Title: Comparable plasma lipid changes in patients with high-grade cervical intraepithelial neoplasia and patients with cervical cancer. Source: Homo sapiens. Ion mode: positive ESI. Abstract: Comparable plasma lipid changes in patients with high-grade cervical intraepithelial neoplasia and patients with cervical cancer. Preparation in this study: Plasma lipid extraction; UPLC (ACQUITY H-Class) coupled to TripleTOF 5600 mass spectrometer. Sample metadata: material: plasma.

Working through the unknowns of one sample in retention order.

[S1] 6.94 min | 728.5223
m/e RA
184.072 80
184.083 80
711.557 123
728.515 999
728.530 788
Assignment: Tentative composition C40H75NO8P+.

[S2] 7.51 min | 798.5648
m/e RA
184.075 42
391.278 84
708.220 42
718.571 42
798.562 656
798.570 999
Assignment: A weak lead: PC 36:4;O, C44H80NO9P, [M+H]+. Confidence 0.54.
Fragment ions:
- 798.570 = C44H81NO9P+ precursor
- 798.562 = C44H81NO9P+ precursor
- 184.075 = C12H10NO+

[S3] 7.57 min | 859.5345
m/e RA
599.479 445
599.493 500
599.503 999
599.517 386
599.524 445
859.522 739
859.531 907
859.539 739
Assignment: Tentative composition C45H80O13P+. Confidence 0.51.
Fragment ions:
- 859.539 = C45H80O13P+ precursor
- 859.531 = C45H80O13P+ precursor
- 599.503 = C39H67O4+

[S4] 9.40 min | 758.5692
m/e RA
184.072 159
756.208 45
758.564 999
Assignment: C42H81NO8P+; most likely C42H80NO8P as [M+H]+. No structure assigned. Confidence 0.82.
Fragment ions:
- 758.564 = C42H81NO8P+ precursor
- 184.072 = C5H15NO4P+

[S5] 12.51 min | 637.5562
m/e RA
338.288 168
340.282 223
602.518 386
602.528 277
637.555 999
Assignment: Reads as inorganic or metal-containing ion. Confidence 0.65.
